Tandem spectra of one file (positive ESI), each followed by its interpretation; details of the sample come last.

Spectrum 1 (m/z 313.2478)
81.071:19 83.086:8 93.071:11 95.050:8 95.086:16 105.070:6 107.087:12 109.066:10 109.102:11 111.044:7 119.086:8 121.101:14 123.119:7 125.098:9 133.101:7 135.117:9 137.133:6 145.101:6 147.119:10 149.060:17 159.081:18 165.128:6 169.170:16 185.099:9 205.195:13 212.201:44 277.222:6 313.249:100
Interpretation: Small ions: 169.170 C10H21N2+, 137.133 C10H17+, 135.117 C10H15+, 121.101 C9H13+, 111.044 C6H7O2+, 109.102 C8H13+, 105.070 C8H9+, 95.086 C7H11+, 95.050 C6H7O+, 83.086 C6H11+, 81.071 C6H9+. Candidate ion formulas, none certain: C17H33N2O3+ (score 0.27, explains 73%). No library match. Retention time: 4.0 min.

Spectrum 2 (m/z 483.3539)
81.071:6[C6H9+] 83.050:4 87.045:11[C4H7O2+] 89.060:6[C4H9O2+] 93.071:5[C7H9+] 95.050:4[C6H7O+] 95.087:5 97.065:5[C6H9O+] 99.081:8[C6H11O+] 101.097:5[C6H13O+] 105.070:5[C8H9+] 107.086:7[C8H11+] 109.066:4 109.103:5 115.076:20[C6H11O2+] 117.091:100[C6H13O2+] 118.095:8 119.086:5[C9H11+] 125.098:5 133.103:4 135.081:4[C9H11O+] 145.086:6[C7H13O3+] 147.117:4 149.096:4[C10H13O+] 175.133:29[C9H19O3+] 176.139:4 233.175:9[C12H25O4+] 447.348:6
Interpretation: [M+H]+ of C24H50O9; probably PPG (8), CC(O)COC(C)COC(C)COC(C)COC(C)COC(C)COC(C)COC(C)CO or a near isomer. Likely class: Organooxygen compounds. Confidence 0.88. Retention time: 4.0 min.
Structure candidates for C24H50O9 [M+H]+, most likely first: 32% PPG (8), CC(O)COC(C)COC(C)COC(C)COC(C)COC(C)COC(C)COC(C)CO; 6% CC(O)COC(C)COC(C)COC(C)COCC(C)OCC(C)OCC(C)OCC(C)O; 62% not listed

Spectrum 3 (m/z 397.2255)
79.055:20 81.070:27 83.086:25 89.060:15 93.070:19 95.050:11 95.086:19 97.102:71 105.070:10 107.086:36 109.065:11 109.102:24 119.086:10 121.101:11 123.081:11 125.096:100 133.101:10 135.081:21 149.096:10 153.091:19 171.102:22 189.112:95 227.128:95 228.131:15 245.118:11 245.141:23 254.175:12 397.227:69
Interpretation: Small ions: 121.101 C9H13+, 119.086 C9H11+, 109.102 C8H13+, 109.065 C7H9O+, 107.086 C8H11+, 105.070 C8H9+, 97.102 C7H13+, 95.086 C7H11+, 95.050 C6H7O+, 93.070 C7H9+, 89.060 C4H9O2+, 83.086 C6H11+, 81.070 C6H9+, 79.055 C6H7+. No confident formula. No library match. Retention time: 4.0 min.

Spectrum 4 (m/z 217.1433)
76.040:5 79.055:10[C6H7+] 81.070:11[C6H9+] 83.050:6[C5H7O+] 83.086:22[C6H11+] 91.055:5[C7H7+] 93.070:12[C7H9+] 95.086:5[C7H11+] 97.102:81[C7H13+] 98.105:8 105.070:5[C8H9+] 107.086:40[C8H11+] 109.101:5[C8H13+] 111.080:4 117.070:4[C9H9+] 119.086:4 125.096:100[C8H13O+ (C3H8O3 lost)] 126.100:11 131.085:7[C10H11+ (CH10O4 lost)] 135.080:27[C9H11O+ (C2H10O3 lost)] 143.107:5[C8H15O2+ (C3H6O2 lost)] 153.091:26[C9H13O2+ (C2H8O2 lost)] 157.101:6 159.117:7 171.101:8[C9H15O3+ (C2H6O lost)] 171.138:11[C10H19O2+ (CH2O2 lost)] 189.112:6[C9H17O4+ (C2H4 lost)] 217.143:39[C11H21O4+ precursor]
Interpretation: A weak lead: MG 8:0;O, C11H22O5, [M+H-H2O]+. Confidence 0.68. Retention time: 4.0 min.

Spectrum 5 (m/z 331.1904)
81.070:11[C6H9+] 93.070:6[C7H9+] 95.050:5[C6H7O+] 95.086:10[C7H11+] 105.070:5[C8H9+] 107.086:7[C8H11+] 109.101:7[C8H13+] 119.086:5[C9H11+] 121.101:5[C9H13+] 133.101:5 135.117:4[C10H15+] 137.060:7[C8H9O2+] 145.065:8[C10H9O+] 147.117:4[C11H15+] 157.101:5[C12H13+] 161.096:6[C11H13O+] 167.070:8[C9H11O3+] 171.080:7[C12H11O+] 186.185:8 203.107:100[C13H15O2+] 204.110:16 215.107:8[C14H15O2+] 227.143:8[C16H19O+] 227.219:7 267.175:5[C19H23O+ (CH2O2 + H2O lost)] 285.185:6[C19H25O2+ (CH2O2 lost)] 313.179:8 331.189:88[C20H27O4+ precursor]
Interpretation: [M+H]+ of C20H26O4; best candidate, uncertain: 15-Hydroxy-7-oxodehydroabietic acid, CC(C)(O)c1ccc2c(c1)C(=O)CC1C(C)(C(=O)O)CCCC21C. Likely class: Prenol lipids. Confidence 0.58. Retention time: 4.0 min.
Structure candidates for C20H26O4 [M+H]+, most likely first: 58% 15-Hydroxy-7-oxodehydroabietic acid, CC(C)(O)c1ccc2c(c1)C(=O)CC1C(C)(C(=O)O)CCCC21C; 42% not listed

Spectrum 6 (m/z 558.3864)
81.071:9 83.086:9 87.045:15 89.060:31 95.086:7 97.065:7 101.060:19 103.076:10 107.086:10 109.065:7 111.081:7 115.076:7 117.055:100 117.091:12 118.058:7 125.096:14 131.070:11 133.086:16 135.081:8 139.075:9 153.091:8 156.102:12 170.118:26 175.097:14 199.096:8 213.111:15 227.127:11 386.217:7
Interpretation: Small ions: 117.091 C6H13O2+, 117.055 C5H9O3+, 115.076 C6H11O2+, 111.081 C7H11O+, 109.065 C7H9O+, 107.086 C8H11+, 103.076 C5H11O2+, 101.060 C5H9O2+, 97.065 C6H9O+, 95.086 C7H11+, 89.060 C4H9O2+, 87.045 C4H7O2+, 83.086 C6H11+, 81.071 C6H9+. Commonly read as 89.060 (polyethylene glycol unit), though other structures fit. No confident formula. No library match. Retention time: 4.0 min.

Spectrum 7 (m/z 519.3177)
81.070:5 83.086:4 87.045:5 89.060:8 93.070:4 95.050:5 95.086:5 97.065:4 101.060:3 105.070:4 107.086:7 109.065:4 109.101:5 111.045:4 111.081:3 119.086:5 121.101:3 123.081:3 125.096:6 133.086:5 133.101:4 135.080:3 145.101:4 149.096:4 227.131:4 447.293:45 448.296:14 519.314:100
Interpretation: Small ions: 145.101 C11H13+, 123.081 C8H11O+, 121.101 C9H13+, 119.086 C9H11+, 111.081 C7H11O+, 111.045 C6H7O2+, 109.101 C8H13+, 109.065 C7H9O+, 107.086 C8H11+, 105.070 C8H9+, 101.060 C5H9O2+, 97.065 C6H9O+, 95.086 C7H11+, 95.050 C6H7O+, 93.070 C7H9+, 89.060 C4H9O2+, 87.045 C4H7O2+, 83.086 C6H11+, 81.070 C6H9+. Commonly read as 89.060 (polyethylene glycol unit), though other structures fit. No confident formula. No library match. Retention time: 4.0 min.

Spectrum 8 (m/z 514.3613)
81.071:11[C6H9+] 83.086:10[C6H11+] 87.045:16[C4H7O2+] 89.060:27[C4H9O2+] 93.070:9[C7H9+] 95.086:12[C7H11+] 97.065:11[C6H9O+] 99.045:9[C5H7O2+] 101.060:41[C5H9O2+] 103.076:23[C5H11O2+] 105.070:8[C8H9+] 107.086:12[C8H11+] 109.102:10[C8H13+] 111.081:9[C7H11O+] 115.076:13[C6H11O2+] 117.091:19[C6H13O2+] 121.101:8[C9H13+] 125.096:15[C8H13O+] 131.070:100[C6H11O3+] 132.074:8 133.086:14 189.112:13[C9H17O4+] 213.111:8 227.127:9[C12H19O4+] 240.232:75[C15H30NO+] 241.236:49 253.155:14 274.104:8
Interpretation: Ion formula probably C24H52NO10+. Confidence 0.79. Retention time: 4.0 min.

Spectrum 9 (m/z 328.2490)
76.040:54[C2H6NO2+] 81.070:45[C6H9+] 83.086:30[C6H11+] 93.070:26[C7H9+] 95.050:18[C6H7O+] 95.086:58[C7H11+] 97.102:24[C7H13+] 105.070:16[C8H9+] 107.086:23[C8H11+] 109.102:40[C8H13+] 113.096:17[C7H13O+] 119.086:24[C9H11+] 121.101:25[C9H13+] 123.117:19[C9H15+] 125.096:15[C8H13O+] 127.112:20[C8H15O+] 133.103:23 135.117:18[C10H15+] 145.101:14[C11H13+] 147.117:21[C11H15+] 149.096:14[C10H13O+] 186.185:28[C11H24NO+] 212.201:40[C13H26NO+] 217.195:18[C16H25+] 226.216:100[C14H28NO+] 271.227:37[C16H31O3+ (C2H3NO lost)] 293.216:14 328.250:20[C18H34NO4+ precursor]
Interpretation: Likely formula C18H33NO4 ([M+H]+, ion C18H34NO4+). Likely class: Carboxylic acids and derivatives. Confidence 0.72. Retention time: 4.1 min.

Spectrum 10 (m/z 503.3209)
81.070:1[C6H9+] 83.050:1[C5H7O+] 83.086:1[C6H11+] 87.045:1[C4H7O2+] 89.060:2[C4H9O2+] 93.070:2[C7H9+] 95.050:1[C6H7O+] 95.086:1[C7H11+] 97.065:1[C6H9O+] 99.044:1[C5H7O2+] 105.070:1[C8H9+] 107.086:2[C8H11+] 109.065:1[C7H9O+] 109.101:1[C8H13+] 119.086:1[C9H11+] 121.103:1 123.080:1[C8H11O+] 125.096:2[C8H13O+] 131.087:1 133.086:1 133.101:1 135.081:1[C9H11O+] 145.103:1 147.117:1[C11H15+] 149.096:1[C10H13O+] 157.101:1[C12H13+] 161.096:1[C11H13O+] 503.319:100[C24H48NaO9+ precursor]
Interpretation: Ion formula probably C24H48NaO9+. This ion alone may not settle the call. Confidence 0.63. Retention time: 4.1 min.

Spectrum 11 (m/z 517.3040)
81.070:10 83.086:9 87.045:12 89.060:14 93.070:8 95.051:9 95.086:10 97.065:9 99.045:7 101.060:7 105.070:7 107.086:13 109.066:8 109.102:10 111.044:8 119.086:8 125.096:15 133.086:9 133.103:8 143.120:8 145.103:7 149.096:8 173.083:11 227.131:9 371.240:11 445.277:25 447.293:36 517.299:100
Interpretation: Small ions: 125.096 C8H13O+, 119.086 C9H11+, 111.044 C6H7O2+, 109.102 C8H13+, 107.086 C8H11+, 105.070 C8H9+, 101.060 C5H9O2+, 99.045 C5H7O2+, 97.065 C6H9O+, 95.086 C7H11+, 93.070 C7H9+, 89.060 C4H9O2+, 87.045 C4H7O2+, 83.086 C6H11+, 81.070 C6H9+. Commonly read as 89.060 (polyethylene glycol unit), though other structures fit. No confident formula. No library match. Retention time: 4.1 min.

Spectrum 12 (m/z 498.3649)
81.070:3 87.045:4 89.060:4 93.070:2 95.086:2 97.065:22[C6H9O+] 99.081:3 101.060:3 101.096:3 107.086:3 109.101:2 115.076:100[C6H11O2+] 116.079:7 117.091:37[C6H13O2+] 119.086:2 125.096:2 133.086:3 149.096:3 157.122:2 173.117:6[C9H17O3+] 175.133:16[C9H19O3+] 191.127:2 233.174:6[C12H25O4+] 447.347:3
Interpretation: Likely formula C24H48O9 ([M+NH4]+, ion C24H52NO9+). Confidence 0.75. Retention time: 4.1 min.

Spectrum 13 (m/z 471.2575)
81.070:65[C6H9+] 83.050:34[C5H7O+] 83.086:45[C6H11+] 87.045:42[C4H7O2+] 89.060:67[C4H9O2+] 93.070:53[C7H9+] 95.086:52[C7H11+] 97.102:65[C7H13+] 101.060:56[C5H9O2+] 105.070:45[C8H9+] 107.086:85[C8H11+] 109.102:65[C8H13+] 119.086:52[C9H11+] 121.101:48[C9H13+] 125.096:100[C8H13O+] 133.086:44 133.101:44 135.117:37[C10H15+] 143.107:39[C8H15O2+] 145.103:41 147.117:55[C11H15+] 149.096:40[C10H13O+] 163.112:55[C11H15O+] 175.099:37 181.122:39[C11H17O2+] 189.112:60[C9H17O4+] 191.107:40[C12H15O2+] 227.127:97[C12H19O4+]
Interpretation: Ion formula probably C24H39O9+. Confidence 0.56. Retention time: 4.1 min.

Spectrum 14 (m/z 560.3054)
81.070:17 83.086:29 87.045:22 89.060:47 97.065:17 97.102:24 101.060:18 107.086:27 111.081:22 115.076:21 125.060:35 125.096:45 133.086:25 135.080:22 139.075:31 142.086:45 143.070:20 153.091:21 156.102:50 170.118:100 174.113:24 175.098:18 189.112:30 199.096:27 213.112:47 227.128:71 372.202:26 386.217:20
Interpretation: Candidate ion formulas, none certain: C27H46NO11+ (score 0.58, explains 100%). Under C27H46NO11+: fragments: 386.217 C19H32NO7+, 372.202 C18H30NO7+, 227.128 C12H19O4+, 213.112 C11H17O4+, 199.096 C10H15O4+, 189.112 C9H17O4+, 175.098 C8H15O4+, 174.113 C8H16NO3+, 170.118 C9H16NO2+, 156.102 C8H14NO2+, 153.091 C9H13O2+, 143.070 C7H11O3+, 139.075 C8H11O2+, 135.080 C9H11O+, 125.096 C8H13O+, 125.060 C7H9O2+, 115.076 C6H11O2+, 111.081 C7H11O+, 107.086 C8H11+, 101.060 C5H9O2+, 97.102 C7H13+, 97.065 C6H9O+, 89.060 C4H9O2+, 87.045 C4H7O2+, 83.086 C6H11+, 81.070 C6H9+. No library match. Retention time: 4.1 min.

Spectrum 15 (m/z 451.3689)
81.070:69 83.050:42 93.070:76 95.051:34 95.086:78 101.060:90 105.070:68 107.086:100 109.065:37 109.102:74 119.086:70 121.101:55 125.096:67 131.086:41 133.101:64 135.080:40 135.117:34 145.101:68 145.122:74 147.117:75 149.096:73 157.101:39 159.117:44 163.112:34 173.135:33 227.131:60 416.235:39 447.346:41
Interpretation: Small ions: 159.117 C12H15+, 157.101 C12H13+, 147.117 C11H15+, 145.101 C11H13+, 135.117 C10H15+, 131.086 C10H11+, 121.101 C9H13+, 119.086 C9H11+, 109.102 C8H13+, 109.065 C7H9O+, 107.086 C8H11+, 105.070 C8H9+, 101.060 C5H9O2+, 95.086 C7H11+, 93.070 C7H9+, 83.050 C5H7O+, 81.070 C6H9+. No confident formula. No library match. Retention time: 4.1 min.

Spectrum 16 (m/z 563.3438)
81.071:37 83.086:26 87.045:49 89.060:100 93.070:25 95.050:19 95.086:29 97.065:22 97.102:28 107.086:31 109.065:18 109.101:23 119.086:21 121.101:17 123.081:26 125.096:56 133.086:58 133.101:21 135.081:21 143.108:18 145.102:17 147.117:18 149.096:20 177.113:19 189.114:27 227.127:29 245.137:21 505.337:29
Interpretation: Small ions: 147.117 C11H15+, 145.102 C11H13+, 143.108 C8H15O2+, 123.081 C8H11O+, 121.101 C9H13+, 119.086 C9H11+, 109.101 C8H13+, 109.065 C7H9O+, 107.086 C8H11+, 97.102 C7H13+, 97.065 C6H9O+, 95.086 C7H11+, 95.050 C6H7O+, 93.070 C7H9+, 89.060 C4H9O2+, 87.045 C4H7O2+, 83.086 C6H11+, 81.071 C6H9+. Commonly read as 89.060 (polyethylene glycol unit), though other structures fit. Candidate ion formulas, none certain: C29H47N4O7+ (score 0.20, explains 95%). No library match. Retention time: 4.1 min.

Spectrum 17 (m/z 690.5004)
75.045:46[C3H7O2+] 79.056:6 81.070:8[C6H9+] 87.045:15[C4H7O2+] 89.060:30[C4H9O2+] 93.070:6[C7H9+] 97.065:22[C6H9O+] 99.081:25[C6H11O+] 101.060:13[C5H9O2+] 103.039:7[C4H7O3+] 103.076:6[C5H11O2+] 113.060:28[C6H9O2+] 115.076:78[C6H11O2+] 117.091:56[C6H13O2+] 125.096:6[C8H13O+] 131.070:6[C6H11O3+] 133.086:100 134.089:6 173.117:57[C9H17O3+] 175.133:16[C9H19O3+] 189.112:7[C9H17O4+] 191.128:47[C9H19O4+] 227.128:9[C12H19O4+] 231.163:8 249.169:20[C12H25O5+] 295.213:7[C14H31O6+] 307.211:13[C15H31O6+] 447.346:8
Interpretation: Likely formula C33H68O13 ([M+NH4]+, ion C33H72NO13+). Confidence 0.83. Retention time: 4.1 min.

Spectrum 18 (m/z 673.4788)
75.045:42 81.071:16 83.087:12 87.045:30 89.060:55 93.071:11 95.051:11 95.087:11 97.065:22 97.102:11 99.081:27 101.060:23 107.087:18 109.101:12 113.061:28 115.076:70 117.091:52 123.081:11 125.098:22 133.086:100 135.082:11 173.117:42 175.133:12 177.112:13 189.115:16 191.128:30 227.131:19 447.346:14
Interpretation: Small ions: 123.081 C8H11O+, 117.091 C6H13O2+, 115.076 C6H11O2+, 109.101 C8H13+, 101.060 C5H9O2+, 99.081 C6H11O+, 97.102 C7H13+, 97.065 C6H9O+, 89.060 C4H9O2+, 75.045 C3H7O2+. Commonly read as 89.060 (polyethylene glycol unit), though other structures fit. No confident formula. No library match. Retention time: 4.1 min.

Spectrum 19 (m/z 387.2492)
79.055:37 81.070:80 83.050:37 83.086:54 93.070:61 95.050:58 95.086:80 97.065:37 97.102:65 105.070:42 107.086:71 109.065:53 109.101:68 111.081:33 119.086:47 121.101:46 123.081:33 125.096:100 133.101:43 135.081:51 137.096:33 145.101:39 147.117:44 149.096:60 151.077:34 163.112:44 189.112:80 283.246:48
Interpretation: Candidate ion formulas, none certain: C19H35N2O6+ (score 0.65, explains 95%). Top candidate: [M+H]+ of C19H34N2O6. Under C19H35N2O6+: assigned ions: 189.112 C9H17O4+, 163.112 C11H15O+, 149.096 C10H13O+, 147.117 C11H15+, 145.101 C11H13+, 137.096 C9H13O+, 135.081 C9H11O+, 125.096 C8H13O+, 123.081 C8H11O+, 121.101 C9H13+, 119.086 C9H11+, 111.081 C7H11O+, 109.101 C8H13+, 109.065 C7H9O+, 107.086 C8H11+, 105.070 C8H9+, 97.102 C7H13+, 97.065 C6H9O+, 95.086 C7H11+, 95.050 C6H7O+, 93.070 C7H9+, 83.086 C6H11+, 83.050 C5H7O+, 81.070 C6H9+, 79.055 C6H7+. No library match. Retention time: 4.2 min.

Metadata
Organism or sample type: Homo sapiens
Instrument: Q Exactive
Preparation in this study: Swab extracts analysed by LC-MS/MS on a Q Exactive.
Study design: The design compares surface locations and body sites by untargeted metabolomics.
Area: right
Material: skin swab
Title: MS Human habitat Group 3
Tags: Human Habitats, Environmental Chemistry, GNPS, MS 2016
